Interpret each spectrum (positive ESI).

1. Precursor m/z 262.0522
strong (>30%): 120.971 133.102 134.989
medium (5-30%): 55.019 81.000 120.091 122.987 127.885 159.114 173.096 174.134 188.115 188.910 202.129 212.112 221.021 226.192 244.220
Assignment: By mass alone: 55.019 C3H3O+.

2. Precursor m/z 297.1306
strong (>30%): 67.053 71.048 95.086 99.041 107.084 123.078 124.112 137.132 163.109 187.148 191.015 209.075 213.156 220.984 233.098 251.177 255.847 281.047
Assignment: By mass alone: 137.132 C10H17+, 124.112 C8H14N+, 95.086 C7H11+.

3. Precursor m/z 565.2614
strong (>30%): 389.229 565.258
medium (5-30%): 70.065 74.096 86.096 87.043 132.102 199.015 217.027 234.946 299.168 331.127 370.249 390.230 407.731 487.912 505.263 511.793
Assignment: Mass differences fit C6H8O6 to 389.229. By mass alone: 132.102 C6H14NO2+, 86.096 C5H12N+, 74.096 C4H12N+, 70.065 C4H8N+.

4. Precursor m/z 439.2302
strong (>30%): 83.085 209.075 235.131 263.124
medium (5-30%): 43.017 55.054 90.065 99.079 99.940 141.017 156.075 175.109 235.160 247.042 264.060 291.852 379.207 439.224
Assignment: Mass differences fit C2H4O2 to 379.207. By mass alone: 83.085 C6H11+, 55.054 C4H7+, 43.017 C2H3O+.

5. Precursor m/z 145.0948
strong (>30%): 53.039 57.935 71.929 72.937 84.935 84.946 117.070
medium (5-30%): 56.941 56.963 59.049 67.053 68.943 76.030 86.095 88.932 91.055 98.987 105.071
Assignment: No confident match or formula.

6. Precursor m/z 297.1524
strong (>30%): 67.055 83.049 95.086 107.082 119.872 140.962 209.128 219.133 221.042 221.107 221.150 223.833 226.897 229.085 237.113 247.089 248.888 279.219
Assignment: By mass alone: 95.086 C7H11+, 67.055 C5H7+.

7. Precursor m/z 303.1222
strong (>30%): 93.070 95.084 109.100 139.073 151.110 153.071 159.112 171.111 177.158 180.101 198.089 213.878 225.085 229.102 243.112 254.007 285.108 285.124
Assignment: By mass alone: 93.070 C7H9+.

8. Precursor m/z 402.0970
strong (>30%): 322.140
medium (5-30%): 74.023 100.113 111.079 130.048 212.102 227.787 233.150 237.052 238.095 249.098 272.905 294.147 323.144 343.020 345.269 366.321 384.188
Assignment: Mass differences fit SO3 to 322.140. By mass alone: 100.113 C6H14N+, 74.023 C2H4NO2+.

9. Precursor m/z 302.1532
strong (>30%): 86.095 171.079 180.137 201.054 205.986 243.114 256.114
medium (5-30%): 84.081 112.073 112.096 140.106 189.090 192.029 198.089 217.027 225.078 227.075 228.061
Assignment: By mass alone: 86.095 C5H12N+, 84.081 C5H10N+. Formula candidates: C14H25NO4P+ 0.12.

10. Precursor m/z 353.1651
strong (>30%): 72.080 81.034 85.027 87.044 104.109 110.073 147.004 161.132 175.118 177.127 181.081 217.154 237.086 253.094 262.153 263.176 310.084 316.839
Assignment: By mass alone: 161.132 C12H17+, 87.044 C4H7O2+, 81.034 C5H5O+, 72.080 C4H10N+.

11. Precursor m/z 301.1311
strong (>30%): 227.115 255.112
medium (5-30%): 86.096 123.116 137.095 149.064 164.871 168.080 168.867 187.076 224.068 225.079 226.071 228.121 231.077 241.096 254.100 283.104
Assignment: By mass alone: 123.116 C9H15+, 86.096 C5H12N+.

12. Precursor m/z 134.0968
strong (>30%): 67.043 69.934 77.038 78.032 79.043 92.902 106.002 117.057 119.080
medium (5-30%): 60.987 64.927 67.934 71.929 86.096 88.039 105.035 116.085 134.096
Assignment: C9H12N+; most likely C9H11N as [M+H]+. No structure assigned. Much of the strong signal is not assigned to this ion.

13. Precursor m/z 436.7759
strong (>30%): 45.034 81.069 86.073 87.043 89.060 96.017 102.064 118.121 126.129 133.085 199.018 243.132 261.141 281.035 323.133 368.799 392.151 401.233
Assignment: By mass alone: 126.129 C8H16N+, 89.060 C4H9O2+, 87.043 C4H7O2+, 81.069 C6H9+, 45.034 C2H5O+.

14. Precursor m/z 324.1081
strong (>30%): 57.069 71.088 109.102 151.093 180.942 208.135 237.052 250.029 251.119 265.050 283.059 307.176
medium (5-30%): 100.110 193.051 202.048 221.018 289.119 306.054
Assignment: By mass alone: 109.102 C8H13+, 57.069 C4H9+.

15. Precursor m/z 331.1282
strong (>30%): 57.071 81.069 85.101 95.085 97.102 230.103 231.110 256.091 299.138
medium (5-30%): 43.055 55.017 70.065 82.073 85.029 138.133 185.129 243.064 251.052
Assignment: By mass alone: 97.102 C7H13+, 85.101 C6H13+, 85.029 C4H5O2+, 70.065 C4H8N+, 57.071 C4H9+, 55.017 C3H3O+. Formula candidates: C17H19N2O5+ 0.27.

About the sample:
Sample origin: Homo sapiens
Acquired on: 6545 Q-TOF LC/MS
Dataset: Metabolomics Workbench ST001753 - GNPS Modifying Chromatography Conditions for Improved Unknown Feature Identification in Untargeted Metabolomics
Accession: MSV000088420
